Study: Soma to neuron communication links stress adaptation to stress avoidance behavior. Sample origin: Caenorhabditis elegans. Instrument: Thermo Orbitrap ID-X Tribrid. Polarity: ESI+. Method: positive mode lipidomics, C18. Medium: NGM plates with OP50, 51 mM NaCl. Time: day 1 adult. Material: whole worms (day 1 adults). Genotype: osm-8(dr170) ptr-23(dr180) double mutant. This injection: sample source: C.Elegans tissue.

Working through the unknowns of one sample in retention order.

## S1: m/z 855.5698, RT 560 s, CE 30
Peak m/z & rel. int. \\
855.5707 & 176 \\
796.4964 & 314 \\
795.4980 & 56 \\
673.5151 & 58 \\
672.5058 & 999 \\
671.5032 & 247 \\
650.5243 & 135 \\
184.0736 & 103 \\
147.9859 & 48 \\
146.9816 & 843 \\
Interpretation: Probably PC 40:7, C48H82NO8P, as [M+Na]+. What was isolated is the M+1 isotope of that ion. Estimated probability 0.81.

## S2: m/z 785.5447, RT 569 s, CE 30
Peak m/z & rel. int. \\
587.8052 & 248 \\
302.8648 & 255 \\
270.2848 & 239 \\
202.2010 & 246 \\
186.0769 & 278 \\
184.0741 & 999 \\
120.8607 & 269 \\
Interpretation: Tentative composition C42H78N2O9P+.

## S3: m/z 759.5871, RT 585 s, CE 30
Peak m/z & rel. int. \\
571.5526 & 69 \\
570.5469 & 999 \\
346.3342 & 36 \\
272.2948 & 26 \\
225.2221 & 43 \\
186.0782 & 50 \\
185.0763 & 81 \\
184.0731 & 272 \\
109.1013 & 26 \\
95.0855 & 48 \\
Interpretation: Ranked ion formulas (unconfirmed): C45H79N2O7+, score 0.13. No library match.

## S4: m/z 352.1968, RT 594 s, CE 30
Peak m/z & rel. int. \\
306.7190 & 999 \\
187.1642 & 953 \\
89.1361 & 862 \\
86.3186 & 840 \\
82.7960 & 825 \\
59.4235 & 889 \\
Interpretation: Tentative composition C15H30NO8+. Another ion of the same compound would help confirm this. Some main peaks are unassigned, so the spectrum may be mixed. The spectrum may be mixed.

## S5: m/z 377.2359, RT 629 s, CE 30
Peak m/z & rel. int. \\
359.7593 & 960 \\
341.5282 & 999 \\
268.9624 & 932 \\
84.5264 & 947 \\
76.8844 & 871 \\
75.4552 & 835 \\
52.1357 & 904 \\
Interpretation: Tentative composition C18H34NO7+. What was isolated is the M+1 isotope of that ion. The spectrum may be mixed.

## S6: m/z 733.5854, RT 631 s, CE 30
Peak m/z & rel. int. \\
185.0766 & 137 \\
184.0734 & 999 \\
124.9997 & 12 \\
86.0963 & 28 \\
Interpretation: Tentatively the lipid SM 35:1;O3 (C40H81N2O7P, [M+H]+). Estimated probability 0.70. The spectrum may be mixed.
Assigned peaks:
  m/z 184.0734 C5H15NO4P+

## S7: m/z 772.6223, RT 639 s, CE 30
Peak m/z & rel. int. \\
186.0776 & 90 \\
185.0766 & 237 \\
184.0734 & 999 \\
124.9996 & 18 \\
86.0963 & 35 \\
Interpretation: Probably PC O-36:2, C44H86NO7P, as [M+H]+. Estimated probability 0.88. The spectrum may be mixed.
Assigned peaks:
  m/z 184.0734 C5H15NO4P+

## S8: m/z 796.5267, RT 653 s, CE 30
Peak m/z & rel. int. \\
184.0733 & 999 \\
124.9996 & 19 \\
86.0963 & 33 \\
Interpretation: Probably PC 34:2, C42H80NO8P, as [M+K]+. Another ion of the same compound would help confirm this. Estimated probability 0.75. The spectrum may be mixed.
